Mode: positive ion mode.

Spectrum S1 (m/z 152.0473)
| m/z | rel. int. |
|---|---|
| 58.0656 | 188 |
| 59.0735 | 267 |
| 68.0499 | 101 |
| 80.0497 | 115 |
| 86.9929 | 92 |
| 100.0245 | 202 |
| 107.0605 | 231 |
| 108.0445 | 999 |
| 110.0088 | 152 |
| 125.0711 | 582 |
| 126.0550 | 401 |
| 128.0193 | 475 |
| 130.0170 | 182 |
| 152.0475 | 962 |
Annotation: Small ions: 108.0445 C6H6NO+, 80.0497 C5H6N+, 68.0499 C4H6N+, 58.0656 C3H8N+. It comes off at 30 s.

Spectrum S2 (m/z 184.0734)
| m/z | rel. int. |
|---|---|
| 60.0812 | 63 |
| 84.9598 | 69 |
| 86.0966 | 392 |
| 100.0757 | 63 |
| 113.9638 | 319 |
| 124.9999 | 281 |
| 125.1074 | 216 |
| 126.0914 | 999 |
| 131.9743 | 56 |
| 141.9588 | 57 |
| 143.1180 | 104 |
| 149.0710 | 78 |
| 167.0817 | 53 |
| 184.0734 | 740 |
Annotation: Composition C5H15NO4P+; not identified further. Much of the strong signal is not assigned to this ion. It comes off at 39 s.

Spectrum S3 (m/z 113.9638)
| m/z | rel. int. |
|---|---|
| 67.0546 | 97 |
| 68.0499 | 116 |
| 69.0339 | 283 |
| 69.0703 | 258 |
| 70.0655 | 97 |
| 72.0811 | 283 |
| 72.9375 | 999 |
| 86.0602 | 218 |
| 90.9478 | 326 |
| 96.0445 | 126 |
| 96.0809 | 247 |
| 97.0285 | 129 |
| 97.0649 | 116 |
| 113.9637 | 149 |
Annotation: Likely iron adduct ion: FeC2H4NO+. A better scan would help confirm this. It comes off at 44 s.

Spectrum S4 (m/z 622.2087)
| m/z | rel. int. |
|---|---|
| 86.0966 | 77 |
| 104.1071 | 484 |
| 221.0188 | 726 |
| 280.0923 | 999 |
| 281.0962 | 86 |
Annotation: Small ions: 104.1071 C5H14NO+, 86.0966 C5H12N+. Commonly read as 104.1071 (choline), though other structures fit. It comes off at 24 s.

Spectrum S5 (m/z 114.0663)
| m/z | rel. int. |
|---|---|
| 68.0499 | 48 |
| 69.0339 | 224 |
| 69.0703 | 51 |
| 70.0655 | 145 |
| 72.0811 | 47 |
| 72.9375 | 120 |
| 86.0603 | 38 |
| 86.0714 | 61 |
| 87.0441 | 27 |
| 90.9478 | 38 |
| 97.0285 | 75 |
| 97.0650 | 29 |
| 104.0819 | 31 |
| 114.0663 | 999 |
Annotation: Composition C4H8N3O+; not identified further. It comes off at 20 s.

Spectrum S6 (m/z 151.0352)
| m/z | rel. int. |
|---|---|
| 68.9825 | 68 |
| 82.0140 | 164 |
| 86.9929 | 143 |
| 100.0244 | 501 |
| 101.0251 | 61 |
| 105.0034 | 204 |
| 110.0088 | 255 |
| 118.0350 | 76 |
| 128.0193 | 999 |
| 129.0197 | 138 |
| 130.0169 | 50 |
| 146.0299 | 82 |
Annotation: Likely magnesium adduct ion: MgC5H7N2O2+. It comes off at 13 s.

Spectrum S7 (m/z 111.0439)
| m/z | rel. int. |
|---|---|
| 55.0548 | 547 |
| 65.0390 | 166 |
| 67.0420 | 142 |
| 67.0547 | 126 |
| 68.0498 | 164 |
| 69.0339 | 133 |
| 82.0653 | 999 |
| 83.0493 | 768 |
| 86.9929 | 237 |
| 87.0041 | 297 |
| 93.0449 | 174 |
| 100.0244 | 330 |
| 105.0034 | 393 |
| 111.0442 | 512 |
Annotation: Precursor loses CO to 83.0493, C2H2O to 69.0339, CO2 to 67.0547, CH2O2 to 65.0390. Small ions: 83.0493 C5H7O+, 69.0339 C4H5O+, 67.0547 C5H7+, 65.0390 C5H5+. It comes off at 33 s.

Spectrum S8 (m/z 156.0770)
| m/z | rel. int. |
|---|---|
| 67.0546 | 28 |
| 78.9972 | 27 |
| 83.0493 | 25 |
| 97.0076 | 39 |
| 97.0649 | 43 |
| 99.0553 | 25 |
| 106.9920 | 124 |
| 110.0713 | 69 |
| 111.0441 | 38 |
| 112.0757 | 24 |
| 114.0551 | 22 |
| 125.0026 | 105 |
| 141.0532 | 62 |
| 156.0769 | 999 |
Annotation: Likely formula C6H9N3O2 ([M+H]+, ion C6H10N3O2+). It comes off at 33 s.

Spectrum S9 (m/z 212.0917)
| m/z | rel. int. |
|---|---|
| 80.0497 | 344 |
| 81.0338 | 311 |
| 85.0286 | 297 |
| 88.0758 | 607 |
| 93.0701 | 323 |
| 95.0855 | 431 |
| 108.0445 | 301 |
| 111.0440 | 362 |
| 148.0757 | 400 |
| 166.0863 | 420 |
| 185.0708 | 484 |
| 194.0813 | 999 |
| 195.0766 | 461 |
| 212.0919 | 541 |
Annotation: Precursor loses H2O to 194.0813, CH2O2 to 166.0863, CH2O2 + H2O to 148.0757, C5H8O4 to 80.0497. Small ions: 166.0863 C9H12NO2+, 111.0440 C6H7O2+, 108.0445 C6H6NO+, 95.0855 C7H11+, 93.0701 C7H9+, 88.0758 C4H10NO+, 85.0286 C4H5O2+, 81.0338 C5H5O+, 80.0497 C5H6N+. It comes off at 43 s.

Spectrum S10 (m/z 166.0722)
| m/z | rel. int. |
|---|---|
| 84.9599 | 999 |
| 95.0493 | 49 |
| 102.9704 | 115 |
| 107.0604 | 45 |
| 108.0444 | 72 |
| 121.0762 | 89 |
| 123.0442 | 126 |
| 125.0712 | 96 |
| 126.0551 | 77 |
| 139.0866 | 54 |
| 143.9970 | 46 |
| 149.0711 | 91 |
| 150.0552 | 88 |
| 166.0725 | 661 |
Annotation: Composition C6H8N5O+; not identified further. A better scan would help confirm this. Much of the strong signal is not assigned to this ion. It comes off at 21 s.

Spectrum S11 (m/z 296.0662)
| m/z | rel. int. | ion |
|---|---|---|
| 86.0966 | 144 | C5H12N+ |
| 104.1070 | 999 | C5H14NO+ choline |
| 105.1104 | 50 |  |
| 236.9926 | 257 | C5H11KO6P+ (*CCOP(=O)([O-])OCC(O)CO) |
| 296.0662 | 248 | C8H20KNO6P+ precursor |
Annotation: Likely Glycero-3-phosphocholine, C[N+](C)(C)CCOP(=O)([O-])OCC(O)CO (C8H20NO6P, [M+K]+). Likely class: Glycerophospholipids. It comes off at 15 s.
Chance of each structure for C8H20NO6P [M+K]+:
Glycero-3-phosphocholine, C[N+](C)(C)CCOP(=O)([O-])OCC(O)CO (0.87)
not listed (0.13)

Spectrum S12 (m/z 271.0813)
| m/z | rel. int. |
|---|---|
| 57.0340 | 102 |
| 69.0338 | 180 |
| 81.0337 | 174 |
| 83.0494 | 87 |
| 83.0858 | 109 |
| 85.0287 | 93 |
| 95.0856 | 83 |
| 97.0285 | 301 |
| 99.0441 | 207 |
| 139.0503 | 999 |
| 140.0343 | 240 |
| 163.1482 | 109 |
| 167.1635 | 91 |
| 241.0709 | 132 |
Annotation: Ion formula probably C12H15O7+. This ion alone may not settle the call. Much of the strong signal is not assigned to this ion. It comes off at 21 s.

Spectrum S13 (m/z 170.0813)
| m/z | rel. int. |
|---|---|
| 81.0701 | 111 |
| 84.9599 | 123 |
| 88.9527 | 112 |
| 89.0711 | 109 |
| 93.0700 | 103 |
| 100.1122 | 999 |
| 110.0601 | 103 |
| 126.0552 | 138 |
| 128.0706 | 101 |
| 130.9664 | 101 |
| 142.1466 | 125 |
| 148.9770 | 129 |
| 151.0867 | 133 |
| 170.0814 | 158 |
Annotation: Ion formula probably C8H12NO3+. Much of the strong signal is not assigned to this ion. It comes off at 42 s.

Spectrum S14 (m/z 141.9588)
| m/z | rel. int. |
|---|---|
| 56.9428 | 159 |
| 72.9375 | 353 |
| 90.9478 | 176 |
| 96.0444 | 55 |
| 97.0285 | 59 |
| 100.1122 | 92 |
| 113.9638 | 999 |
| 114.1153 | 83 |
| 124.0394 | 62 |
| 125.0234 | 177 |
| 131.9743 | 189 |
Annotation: Likely inorganic or metal-containing ion. It comes off at 25 s.

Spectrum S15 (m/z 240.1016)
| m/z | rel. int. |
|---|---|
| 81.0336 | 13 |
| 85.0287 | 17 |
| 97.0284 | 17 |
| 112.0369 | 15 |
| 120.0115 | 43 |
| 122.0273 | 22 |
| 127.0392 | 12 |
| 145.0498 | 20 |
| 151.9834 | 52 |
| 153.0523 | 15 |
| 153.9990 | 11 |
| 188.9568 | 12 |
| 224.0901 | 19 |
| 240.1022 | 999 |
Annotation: Small ions: 85.0287 C4H5O2+, 81.0336 C5H5O+. It comes off at 29 s.

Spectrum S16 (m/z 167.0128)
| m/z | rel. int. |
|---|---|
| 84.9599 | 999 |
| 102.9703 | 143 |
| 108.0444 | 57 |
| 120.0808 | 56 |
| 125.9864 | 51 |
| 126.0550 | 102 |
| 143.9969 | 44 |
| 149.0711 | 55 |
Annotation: Likely calcium adduct ion: CaC5H7N2O2+. It comes off at 38 s.

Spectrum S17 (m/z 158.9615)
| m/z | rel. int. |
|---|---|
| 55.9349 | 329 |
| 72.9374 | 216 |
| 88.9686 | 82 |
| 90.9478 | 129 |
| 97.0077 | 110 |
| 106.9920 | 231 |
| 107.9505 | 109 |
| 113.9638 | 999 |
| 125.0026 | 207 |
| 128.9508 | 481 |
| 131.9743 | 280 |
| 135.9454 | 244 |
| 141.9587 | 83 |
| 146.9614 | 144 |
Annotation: Likely inorganic or metal-containing ion. It comes off at 35 s.

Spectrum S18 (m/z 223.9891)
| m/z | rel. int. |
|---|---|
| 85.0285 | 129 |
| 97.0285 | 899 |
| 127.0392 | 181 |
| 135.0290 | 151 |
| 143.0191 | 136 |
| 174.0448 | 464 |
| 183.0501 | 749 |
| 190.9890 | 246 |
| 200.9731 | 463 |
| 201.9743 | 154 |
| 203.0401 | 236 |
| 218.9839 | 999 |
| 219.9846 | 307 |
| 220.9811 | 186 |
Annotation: Likely inorganic or metal-containing ion. A better scan would help confirm this. It comes off at 13 s.

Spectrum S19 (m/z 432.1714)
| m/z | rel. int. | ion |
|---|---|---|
| 61.0289 | 105 | C2H5O2+ |
| 85.0286 | 462 | C4H5O2+ |
| 90.0550 | 999 |  |
| 91.0390 | 280 | C3H7O3+ |
| 97.0285 | 200 | C5H5O2+ |
| 127.0390 | 290 | C6H7O3+ |
| 145.0497 | 497 | C6H9O4+ |
| 163.0602 | 513 | C6H11O5+ |
Annotation: Ion formula probably C15H30NO13+. It comes off at 16 s.

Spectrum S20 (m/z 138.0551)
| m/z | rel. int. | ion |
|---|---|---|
| 67.0546 | 276 | C5H7+ (C2HNO2 lost) |
| 70.9422 | 181 |  |
| 81.0337 | 215 | C5H5O+ (C2H3NO lost) |
| 82.0653 | 599 | C5H8N+ (C2O2 lost) |
| 83.0493 | 414 | C5H7O+ (C2HNO lost) |
| 94.0652 | 270 | C6H8N+ (CO2 lost) |
| 95.0491 | 273 | C6H7O+ (HNCO lost) |
| 109.0763 | 241 |  |
| 110.0602 | 591 | C6H8NO+ (CO lost) |
| 111.9684 | 646 |  |
| 120.0445 | 160 | C7H6NO+ (H2O lost) |
| 121.0761 | 514 |  |
| 122.0601 | 253 |  |
| 138.0550 | 999 | C7H8NO2+ precursor |
Annotation: Composition C7H8NO2+; not identified further. It comes off at 43 s.

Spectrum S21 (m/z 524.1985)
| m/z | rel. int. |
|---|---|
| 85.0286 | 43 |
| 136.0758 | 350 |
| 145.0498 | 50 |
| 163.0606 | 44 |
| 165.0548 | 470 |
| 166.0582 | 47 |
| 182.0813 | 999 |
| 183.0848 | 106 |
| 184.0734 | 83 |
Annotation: Small ions: 145.0498 C6H9O4+, 136.0758 C8H10NO+. Commonly read as 136.0758 (tyrosine immonium), though other structures fit. It comes off at 21 s.

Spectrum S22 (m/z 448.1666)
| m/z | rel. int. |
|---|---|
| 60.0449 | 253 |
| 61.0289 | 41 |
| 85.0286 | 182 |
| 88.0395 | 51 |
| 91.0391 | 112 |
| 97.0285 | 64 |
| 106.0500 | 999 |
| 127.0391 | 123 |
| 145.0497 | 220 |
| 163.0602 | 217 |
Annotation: Tentative formulas, best first: C15H30NO14+, score 0.87. If C15H30NO14+: fragments: 163.0602 C6H11O5+, 145.0497 C6H9O4+, 127.0391 C6H7O3+, 97.0285 C5H5O2+, 91.0391 C3H7O3+, 85.0286 C4H5O2+, 61.0289 C2H5O2+. It comes off at 18 s.

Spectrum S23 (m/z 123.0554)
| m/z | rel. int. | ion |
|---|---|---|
| 68.0499 | 9 | C4H6N+ (C2HNO lost) |
| 80.0497 | 92 | C5H6N+ (HNCO lost) |
| 81.0701 | 5 |  |
| 95.0492 | 13 |  |
| 96.0445 | 79 | C5H6NO+ (HCN lost) |
| 106.0288 | 9 | C6H4NO+ (NH3 lost) |
| 107.0605 | 11 |  |
| 111.0555 | 8 |  |
| 112.0394 | 108 |  |
| 123.0554 | 999 | C6H7N2O+ precursor |
Annotation: Likely formula C6H6N2O ([M+H]+, ion C6H7N2O+). Likely class: Pyridines and derivatives. It comes off at 20 s.
Chance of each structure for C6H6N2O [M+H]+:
Nicotinamide, NC(=O)c1cccnc1 (0.38)
2-methanimidoylpyridin-3-ol, N=Cc1ncccc1O (0.14)
4H-pyrrolo[1,2-e][1,2,5]oxadiazine, C1=NOc2cccn2C1 (0.08)
2-(methylideneamino)pyridin-3-ol, C=Nc1ncccc1O (0.05)
6-methanimidoylpyridin-3-ol, N=Cc1ccc(O)cn1 (0.05)
not listed (0.30)

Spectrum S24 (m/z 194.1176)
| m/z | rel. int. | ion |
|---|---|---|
| 58.0656 | 98 | C3H8N+ |
| 81.0337 | 88 | C5H5O+ |
| 89.0598 | 458 |  |
| 93.0698 | 63 | C7H9+ |
| 94.0653 | 67 | C6H8N+ |
| 98.0601 | 61 | C5H8NO+ (C6H8O lost) |
| 133.0861 | 135 |  |
| 135.0440 | 457 | C8H7O2+ (C3H9N lost) |
| 149.0710 | 64 |  |
| 152.0708 | 68 | C8H10NO2+ (C3H6 lost) |
| 176.0711 | 84 |  |
| 177.1022 | 61 |  |
| 178.0863 | 72 | C10H12NO2+ (CH4 lost) |
| 194.1177 | 999 | C11H16NO2+ precursor |
Annotation: Likely formula C11H15NO2 ([M+H]+, ion C11H16NO2+). It comes off at 31 s.

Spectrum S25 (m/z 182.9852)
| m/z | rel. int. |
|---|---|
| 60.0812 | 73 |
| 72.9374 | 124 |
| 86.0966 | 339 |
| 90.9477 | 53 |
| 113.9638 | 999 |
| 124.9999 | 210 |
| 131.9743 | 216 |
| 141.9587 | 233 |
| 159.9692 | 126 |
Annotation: Likely inorganic or metal-containing ion. It comes off at 38 s.

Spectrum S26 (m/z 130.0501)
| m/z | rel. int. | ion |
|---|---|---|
| 55.0548 | 43 | C4H7+ (CHNO3 lost) |
| 57.0341 | 53 | C3H5O+ (C2H3NO2 lost) |
| 60.0449 | 40 | C2H6NO+ (C3H2O2 lost) |
| 67.0546 | 42 |  |
| 83.0494 | 62 |  |
| 84.0446 | 999 | C4H6NO+ (CH2O2 lost) |
| 84.0810 | 122 |  |
| 85.0286 | 49 | C4H5O2+ (CH3NO lost) |
| 86.0966 | 144 |  |
| 88.9528 | 67 |  |
| 97.0076 | 48 |  |
| 103.0543 | 96 |  |
| 112.0756 | 84 |  |
| 130.0501 | 183 | C5H8NO3+ precursor |
Annotation: Likely formula C5H7NO3 ([M+H]+, ion C5H8NO3+). It comes off at 27 s.
Chance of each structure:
Pyroglutamic acid, O=C1CCC(C(=O)O)N1 as [M+H]+ (0.07)
glutamic acid, NC(CCC(=O)O)C(=O)O as [M+H-H2O]+ (0.05)
4-Oxoproline, O=C1CNC(C(=O)O)C1 as [M+H]+ (0.05)
not listed (0.83)

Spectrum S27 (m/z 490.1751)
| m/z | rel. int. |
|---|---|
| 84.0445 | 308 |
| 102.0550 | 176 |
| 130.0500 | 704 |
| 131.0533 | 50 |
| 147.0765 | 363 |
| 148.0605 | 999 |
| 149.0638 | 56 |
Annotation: Likely magnesium adduct ion: MgC17H30N4O11+. It comes off at 16 s.

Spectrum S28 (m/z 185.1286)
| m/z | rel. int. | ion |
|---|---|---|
| 60.0813 | 103 | C3H10N+ |
| 84.9598 | 96 |  |
| 86.0966 | 423 | C5H12N+ (C4H5NO2 lost) |
| 87.1000 | 82 |  |
| 114.9565 | 80 |  |
| 117.9798 | 108 |  |
| 124.9999 | 292 |  |
| 125.1074 | 284 | C7H13N2+ (C2H4O2 lost) |
| 126.0551 | 130 | C6H8NO2+ (C3H9N lost) |
| 126.0914 | 999 | C7H12NO+ (C2H5NO lost) |
| 143.1180 | 135 | C7H15N2O+ (C2H2O lost) |
| 149.0711 | 177 |  |
| 167.0816 | 129 |  |
| 185.1286 | 263 | C9H17N2O2+ precursor |
Annotation: Likely formula C9H16N2O2 ([M+H]+, ion C9H17N2O2+). It comes off at 32 s.
Chance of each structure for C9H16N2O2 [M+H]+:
N-[3-(2-oxopyrrolidin-1-yl)propyl]acetamide, CC(=O)NCCCN1CCCC1=O (0.39)
N-(4-acetamidobutyl)prop-2-enamide, C=CC(=O)NCCCCNC(C)=O (in silico) (0.03)
not listed (0.58)

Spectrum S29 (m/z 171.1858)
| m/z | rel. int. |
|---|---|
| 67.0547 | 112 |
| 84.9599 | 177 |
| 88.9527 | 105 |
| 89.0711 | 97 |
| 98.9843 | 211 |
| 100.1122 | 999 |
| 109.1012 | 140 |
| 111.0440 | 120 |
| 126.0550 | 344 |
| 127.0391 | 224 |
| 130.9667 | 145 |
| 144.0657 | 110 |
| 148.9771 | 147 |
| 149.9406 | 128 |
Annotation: Likely formula C10H22N2 ([M+H]+, ion C10H23N2+). Much of the strong signal is not assigned to this ion. It comes off at 43 s.

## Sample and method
Sample origin: Homo sapiens
MS platform: Q Exactive
Run details: material: human milk
